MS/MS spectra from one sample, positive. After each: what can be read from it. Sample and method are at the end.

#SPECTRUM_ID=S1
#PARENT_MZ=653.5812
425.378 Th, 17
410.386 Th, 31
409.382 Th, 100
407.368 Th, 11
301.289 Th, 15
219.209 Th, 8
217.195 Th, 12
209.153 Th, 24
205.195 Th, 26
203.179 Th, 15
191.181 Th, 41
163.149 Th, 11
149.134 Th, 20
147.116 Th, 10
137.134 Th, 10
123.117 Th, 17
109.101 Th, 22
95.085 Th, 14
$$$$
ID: Candidate ion formulas, none certain: C39H77N2O5+ 0.22. Low-mass fragments fit 163.149 C12H19+, 149.134 C11H17+, 137.134 C10H17+, 123.117 C9H15+. Observed at 1156 s.

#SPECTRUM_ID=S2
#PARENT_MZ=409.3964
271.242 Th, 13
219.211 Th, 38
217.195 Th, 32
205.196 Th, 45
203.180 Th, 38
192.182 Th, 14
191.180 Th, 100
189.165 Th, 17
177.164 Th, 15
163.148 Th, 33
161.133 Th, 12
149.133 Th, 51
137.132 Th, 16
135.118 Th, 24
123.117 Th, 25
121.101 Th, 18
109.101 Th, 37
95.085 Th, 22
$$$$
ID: Low-mass fragments fit 163.148 C12H19+, 135.118 C10H15+. Observed at 1157 s.

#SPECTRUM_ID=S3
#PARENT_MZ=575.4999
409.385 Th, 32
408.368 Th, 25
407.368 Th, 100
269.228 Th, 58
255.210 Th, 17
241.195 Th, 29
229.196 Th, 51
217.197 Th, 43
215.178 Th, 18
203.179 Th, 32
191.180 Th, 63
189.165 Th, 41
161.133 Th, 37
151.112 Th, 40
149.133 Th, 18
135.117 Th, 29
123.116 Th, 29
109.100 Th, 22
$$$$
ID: Low-mass fragments fit 149.133 C11H17+. Observed at 1152 s.

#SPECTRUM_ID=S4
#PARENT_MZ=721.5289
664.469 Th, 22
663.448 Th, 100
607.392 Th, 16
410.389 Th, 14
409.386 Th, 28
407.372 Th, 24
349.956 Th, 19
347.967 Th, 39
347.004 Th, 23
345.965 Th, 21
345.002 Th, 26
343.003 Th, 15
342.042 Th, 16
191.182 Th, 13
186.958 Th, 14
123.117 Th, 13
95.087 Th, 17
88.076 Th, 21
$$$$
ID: Low-mass fragments fit 123.117 C9H15+, 95.087 C7H11+, 88.076 C4H10NO+. Observed at 1159 s.

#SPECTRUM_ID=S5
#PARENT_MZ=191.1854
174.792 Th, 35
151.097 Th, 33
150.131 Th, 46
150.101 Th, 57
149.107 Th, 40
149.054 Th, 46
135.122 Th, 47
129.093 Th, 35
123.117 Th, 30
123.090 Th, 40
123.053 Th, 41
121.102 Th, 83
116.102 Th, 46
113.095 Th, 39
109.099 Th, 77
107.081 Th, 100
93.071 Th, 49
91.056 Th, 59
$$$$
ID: Mass differences fit C4H8 to 135.122. Observed at 1149 s.

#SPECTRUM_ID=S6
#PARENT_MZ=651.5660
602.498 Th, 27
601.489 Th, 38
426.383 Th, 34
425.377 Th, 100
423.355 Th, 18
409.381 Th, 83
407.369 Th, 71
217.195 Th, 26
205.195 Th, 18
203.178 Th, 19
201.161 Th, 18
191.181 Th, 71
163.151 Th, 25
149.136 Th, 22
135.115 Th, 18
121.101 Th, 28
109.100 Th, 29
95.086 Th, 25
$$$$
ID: Ion formula probably C39H75N2O5+. Another ion of the same compound would help confirm this. (p = 0.52). Observed at 1165 s.
Assigned peaks: 95.086: C7H11+; 109.100: C8H13+; 135.115: C10H15+; 203.178: C15H23+; 205.195: C15H25+; 217.195: C16H25+; 409.381: C25H49N2O2+; 423.355: C25H47N2O3+; 425.377: C25H49N2O3+

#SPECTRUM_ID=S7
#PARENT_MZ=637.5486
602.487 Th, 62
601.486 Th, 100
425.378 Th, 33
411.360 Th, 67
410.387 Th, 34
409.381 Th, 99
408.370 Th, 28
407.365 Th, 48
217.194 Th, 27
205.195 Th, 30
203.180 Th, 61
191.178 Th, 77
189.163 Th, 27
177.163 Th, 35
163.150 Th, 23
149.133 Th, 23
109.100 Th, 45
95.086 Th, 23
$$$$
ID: Low-mass fragments fit 149.133 C11H17+, 95.086 C7H11+. Observed at 1158 s.

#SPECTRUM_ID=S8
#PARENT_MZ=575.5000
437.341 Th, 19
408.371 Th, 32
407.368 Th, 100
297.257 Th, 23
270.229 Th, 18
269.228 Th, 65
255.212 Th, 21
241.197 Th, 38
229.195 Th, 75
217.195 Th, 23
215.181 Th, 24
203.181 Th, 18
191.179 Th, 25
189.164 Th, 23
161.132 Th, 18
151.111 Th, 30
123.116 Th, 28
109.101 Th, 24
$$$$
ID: Low-mass fragments fit 109.101 C8H13+. Observed at 1150 s.

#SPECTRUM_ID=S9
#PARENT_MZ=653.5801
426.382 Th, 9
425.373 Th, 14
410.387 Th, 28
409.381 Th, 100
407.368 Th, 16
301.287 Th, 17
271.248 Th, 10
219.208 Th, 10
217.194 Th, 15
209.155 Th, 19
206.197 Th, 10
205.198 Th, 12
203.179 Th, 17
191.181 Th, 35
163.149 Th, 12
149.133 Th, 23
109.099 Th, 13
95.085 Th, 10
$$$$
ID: Candidate ion formulas, none certain: C44H77O3+ 0.11. Low-mass fragments fit 163.149 C12H19+. Observed at 1153 s.

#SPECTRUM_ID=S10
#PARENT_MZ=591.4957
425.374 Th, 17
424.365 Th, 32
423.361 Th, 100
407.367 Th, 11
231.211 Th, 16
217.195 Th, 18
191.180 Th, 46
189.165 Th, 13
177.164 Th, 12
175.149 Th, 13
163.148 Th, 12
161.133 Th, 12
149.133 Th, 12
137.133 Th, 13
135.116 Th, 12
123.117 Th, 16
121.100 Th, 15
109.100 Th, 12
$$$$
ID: Low-mass fragments fit 149.133 C11H17+, 137.133 C10H17+. Observed at 1154 s.

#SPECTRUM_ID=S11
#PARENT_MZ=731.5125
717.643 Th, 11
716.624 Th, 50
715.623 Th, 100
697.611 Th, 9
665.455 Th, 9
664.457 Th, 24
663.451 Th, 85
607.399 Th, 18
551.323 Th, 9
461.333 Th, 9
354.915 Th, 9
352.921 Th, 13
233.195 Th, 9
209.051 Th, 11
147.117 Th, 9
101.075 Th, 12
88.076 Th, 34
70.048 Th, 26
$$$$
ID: Mass differences fit C5H8 to 663.451. Low-mass fragments fit 88.076 C4H10NO+. Observed at 1163 s.

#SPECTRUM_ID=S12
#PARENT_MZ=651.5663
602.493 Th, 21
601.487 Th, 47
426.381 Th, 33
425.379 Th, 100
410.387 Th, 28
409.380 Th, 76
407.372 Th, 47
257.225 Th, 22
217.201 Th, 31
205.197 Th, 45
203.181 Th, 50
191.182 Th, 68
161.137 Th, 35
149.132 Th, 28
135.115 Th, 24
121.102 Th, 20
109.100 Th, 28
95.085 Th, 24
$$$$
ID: Ion formula probably C39H75N2O5+. Another ion of the same compound would help confirm this. (p = 0.64). Observed at 1164 s.
Assigned peaks: 95.085: C7H11+; 109.100: C8H13+; 135.115: C10H15+; 149.132: C11H17+; 203.181: C15H23+; 205.197: C15H25+; 257.225: C19H29+; 409.380: C25H49N2O2+

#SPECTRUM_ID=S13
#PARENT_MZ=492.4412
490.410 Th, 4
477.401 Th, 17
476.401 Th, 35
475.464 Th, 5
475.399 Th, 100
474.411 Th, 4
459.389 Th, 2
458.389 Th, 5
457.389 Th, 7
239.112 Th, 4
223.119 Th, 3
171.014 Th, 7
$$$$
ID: Ion formula probably C31H58NO3+. Another ion of the same compound would help confirm this. Observed at 1158 s.

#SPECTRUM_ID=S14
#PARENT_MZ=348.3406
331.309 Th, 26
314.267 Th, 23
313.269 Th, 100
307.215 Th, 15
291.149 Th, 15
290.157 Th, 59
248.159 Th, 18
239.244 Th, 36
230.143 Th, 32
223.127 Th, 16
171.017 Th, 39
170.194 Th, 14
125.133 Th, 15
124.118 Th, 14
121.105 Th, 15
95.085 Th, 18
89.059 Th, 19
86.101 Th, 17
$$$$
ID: Low-mass fragments fit 125.133 C9H17+, 89.059 C4H9O2+. Observed at 1164 s.

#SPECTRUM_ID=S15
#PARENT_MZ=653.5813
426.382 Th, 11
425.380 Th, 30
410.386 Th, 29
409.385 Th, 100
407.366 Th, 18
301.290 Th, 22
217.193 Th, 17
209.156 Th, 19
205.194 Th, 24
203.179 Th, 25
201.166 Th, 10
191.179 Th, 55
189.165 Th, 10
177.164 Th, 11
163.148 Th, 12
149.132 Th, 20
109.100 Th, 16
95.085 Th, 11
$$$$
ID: Candidate ion formulas, none certain: C44H77O3+ 0.19. Observed at 1157 s.

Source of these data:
Source given for the study: eudicotyledons
Instrument: Maxis II q-TOF
Preparation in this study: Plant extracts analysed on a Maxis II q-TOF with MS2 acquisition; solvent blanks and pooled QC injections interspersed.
Title: Various plant parts
Tags: Euphorbia, LC-MS
